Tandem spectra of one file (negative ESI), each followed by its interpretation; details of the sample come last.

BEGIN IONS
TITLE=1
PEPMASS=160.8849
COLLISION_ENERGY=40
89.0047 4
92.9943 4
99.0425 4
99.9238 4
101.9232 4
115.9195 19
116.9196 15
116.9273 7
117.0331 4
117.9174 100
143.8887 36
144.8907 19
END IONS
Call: Reads as inorganic or metal-containing ion. The spectrum may be mixed. Eluted at 5.0 min.

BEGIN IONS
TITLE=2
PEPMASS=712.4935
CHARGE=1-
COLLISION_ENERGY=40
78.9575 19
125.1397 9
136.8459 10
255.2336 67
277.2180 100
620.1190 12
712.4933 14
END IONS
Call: Tentatively the lipid PE 34:3 (C39H72NO8P, [M-H]-). Eluted at 5.9 min.
Annotated peaks: 255.2336 = C16H31O2-; 277.2180 = C18H29O2-; 712.4933 = precursor

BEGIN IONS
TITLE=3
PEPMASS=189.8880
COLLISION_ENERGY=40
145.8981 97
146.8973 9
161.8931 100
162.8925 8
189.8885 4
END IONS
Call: Reads as inorganic or metal-containing ion. Eluted at 6.0 min.

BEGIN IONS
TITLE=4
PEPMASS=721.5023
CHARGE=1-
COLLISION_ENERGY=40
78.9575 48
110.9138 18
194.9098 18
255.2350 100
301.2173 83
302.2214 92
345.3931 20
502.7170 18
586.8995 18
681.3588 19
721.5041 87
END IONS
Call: Composition C41H71NO7P-; not identified further. The selected precursor is its M+1 isotope peak. Eluted at 6.4 min.

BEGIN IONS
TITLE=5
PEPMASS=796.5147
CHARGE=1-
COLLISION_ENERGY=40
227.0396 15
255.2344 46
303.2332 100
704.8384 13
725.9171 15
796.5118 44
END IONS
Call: C43H75NO10P-; most likely C43H76NO10P as [M-H]-. No structure assigned. Class: Glycerophospholipids. Eluted at 5.6 min.
Annotated peaks: 303.2332 = C20H31O2-; 796.5118 = precursor

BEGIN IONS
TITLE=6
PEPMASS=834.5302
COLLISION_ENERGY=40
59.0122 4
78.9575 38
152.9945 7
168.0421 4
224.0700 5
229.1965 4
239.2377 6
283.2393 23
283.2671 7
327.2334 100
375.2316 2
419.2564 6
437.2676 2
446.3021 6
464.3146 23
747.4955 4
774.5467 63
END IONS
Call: Composition C46H77NO10P-; not identified further. The spectrum may be mixed. Eluted at 6.7 min.

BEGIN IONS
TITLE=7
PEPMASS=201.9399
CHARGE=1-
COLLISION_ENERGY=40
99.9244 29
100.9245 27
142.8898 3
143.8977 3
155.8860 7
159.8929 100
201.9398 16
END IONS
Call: Reads as inorganic or metal-containing ion. Eluted at 1.2 min.

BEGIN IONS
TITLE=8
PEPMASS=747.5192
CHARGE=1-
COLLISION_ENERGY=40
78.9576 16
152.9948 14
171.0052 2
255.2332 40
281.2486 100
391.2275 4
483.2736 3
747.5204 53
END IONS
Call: Probably PE O-38:7, C43H74NO7P, as [M-H]-. The selected precursor is its M+1 isotope peak. Eluted at 6.6 min.

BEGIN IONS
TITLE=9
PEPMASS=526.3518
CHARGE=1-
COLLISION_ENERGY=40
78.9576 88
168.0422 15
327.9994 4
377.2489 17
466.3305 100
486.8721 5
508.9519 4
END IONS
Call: Tentatively the lipid LPC O-16:0 (C24H52NO6P, [M+HCOO]-). Eluted at 1.5 min.
Annotated peaks: 168.0422 = C4H11NO4P-; 466.3305 = C23H49NO6P-

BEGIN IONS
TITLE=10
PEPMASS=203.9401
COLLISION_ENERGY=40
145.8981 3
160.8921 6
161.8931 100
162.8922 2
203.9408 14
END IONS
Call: Reads as inorganic or metal-containing ion. Eluted at 4.9 min.

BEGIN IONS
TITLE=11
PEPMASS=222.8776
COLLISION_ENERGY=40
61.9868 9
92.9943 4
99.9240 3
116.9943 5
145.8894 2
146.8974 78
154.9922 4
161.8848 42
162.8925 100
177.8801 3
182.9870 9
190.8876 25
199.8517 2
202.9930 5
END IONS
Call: Reads as inorganic or metal-containing ion. Eluted at 1.5 min.

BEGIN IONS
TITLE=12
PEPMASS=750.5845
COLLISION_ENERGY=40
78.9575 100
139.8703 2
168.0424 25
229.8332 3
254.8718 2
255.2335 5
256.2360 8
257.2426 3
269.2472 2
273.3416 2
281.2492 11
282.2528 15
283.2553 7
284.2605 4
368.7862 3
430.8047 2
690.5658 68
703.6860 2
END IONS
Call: Tentative composition C40H82N2O8P-. The selected precursor is its M+1 isotope peak. Eluted at 6.5 min.

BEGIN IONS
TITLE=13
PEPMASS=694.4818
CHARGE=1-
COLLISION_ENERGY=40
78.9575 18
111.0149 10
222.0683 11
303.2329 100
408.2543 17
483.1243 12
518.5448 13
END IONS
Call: Tentative composition C39H69NO7P-. This ion alone may not settle the call. Eluted at 5.9 min.
Annotated peaks: 303.2329 = C20H31O2-

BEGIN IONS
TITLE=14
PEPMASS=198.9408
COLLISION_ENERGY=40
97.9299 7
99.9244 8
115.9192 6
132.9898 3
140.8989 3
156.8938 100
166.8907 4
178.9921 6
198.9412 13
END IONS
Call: Reads as inorganic or metal-containing ion. Eluted at 1.2 min.

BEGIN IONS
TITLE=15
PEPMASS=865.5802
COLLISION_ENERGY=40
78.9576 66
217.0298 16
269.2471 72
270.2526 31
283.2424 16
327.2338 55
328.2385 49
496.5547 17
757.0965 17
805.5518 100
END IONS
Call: Composition C48H83NO10P-; not identified further. The selected precursor is its M+1 isotope peak. Eluted at 6.5 min.

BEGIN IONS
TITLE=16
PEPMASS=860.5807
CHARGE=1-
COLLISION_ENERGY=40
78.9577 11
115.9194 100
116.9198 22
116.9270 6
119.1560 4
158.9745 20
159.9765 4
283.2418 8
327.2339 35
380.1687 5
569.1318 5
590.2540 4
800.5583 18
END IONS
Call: Tentative composition C49H83NO9P-. Some main peaks are unassigned, so the spectrum may be mixed. Eluted at 6.9 min.

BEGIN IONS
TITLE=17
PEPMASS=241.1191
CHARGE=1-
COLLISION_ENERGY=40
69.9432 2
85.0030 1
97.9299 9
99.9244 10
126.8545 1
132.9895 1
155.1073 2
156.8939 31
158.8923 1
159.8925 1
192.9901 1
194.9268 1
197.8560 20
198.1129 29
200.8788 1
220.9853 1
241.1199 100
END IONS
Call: Neutral losses: HNCO to 198.1129. Formula: undetermined. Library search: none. Eluted at 0.6 min.

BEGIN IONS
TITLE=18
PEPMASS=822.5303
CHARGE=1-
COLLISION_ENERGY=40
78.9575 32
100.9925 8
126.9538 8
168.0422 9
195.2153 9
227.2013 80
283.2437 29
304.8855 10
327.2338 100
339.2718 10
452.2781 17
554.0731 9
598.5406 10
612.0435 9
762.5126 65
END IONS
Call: Tentatively the lipid PC 36:6 (C44H76NO8P, [M+HCOO]-). Eluted at 4.5 min.
Annotated peaks: 168.0422 = C4H11NO4P-; 227.2013 = C14H27O2-; 283.2437 = C21H31-; 452.2781 = C21H43NO7P-; 598.5406 = C36H72NO5-

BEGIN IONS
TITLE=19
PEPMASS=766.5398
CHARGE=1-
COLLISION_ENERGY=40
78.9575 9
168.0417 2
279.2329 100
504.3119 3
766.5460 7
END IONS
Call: C43H77NO8P-; most likely C43H78NO8P as [M-H]-. No structure assigned. Class: Glycerophospholipids. Eluted at 5.5 min.
Annotated peaks: 279.2329 = C18H31O2-; 766.5460 = precursor
Ranked candidates: CCCCCC=CCC=CCCCCCCCC(=O)OCC(COP(=O)(O)OCCN(C)C)OC(=O)CCCCCCCC=CCC=CCCCCC as [M-H]- 0.20; CCCCCC=CCC=CCCCCCCCC(=O)OCC(OC(=O)CCCCCCCC=CCC=CCCCCC)OP(=O)(O)OCC[N+](C)(C)C as [M-H]- 0.04; other 0.76

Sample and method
Sample origin: Mus musculus
Instrument: Thermo Q Exactive Plus Orbitrap
Preparation in this study: Heart tissue two-phase lipid extraction, dried and resuspended in acetonitrile/isopropanol/water. CSH C18 UHPLC, Q Exactive Plus, positive and negative ESI, full MS plus data-dependent MS/MS.
Sample metadata: treatment: transverse aortic constriction; time: 8 weeks post-surgery; material: heart; genotype: Fgf21 floxed control (wild type); method: negative ion mode, reversed phase C18
Project: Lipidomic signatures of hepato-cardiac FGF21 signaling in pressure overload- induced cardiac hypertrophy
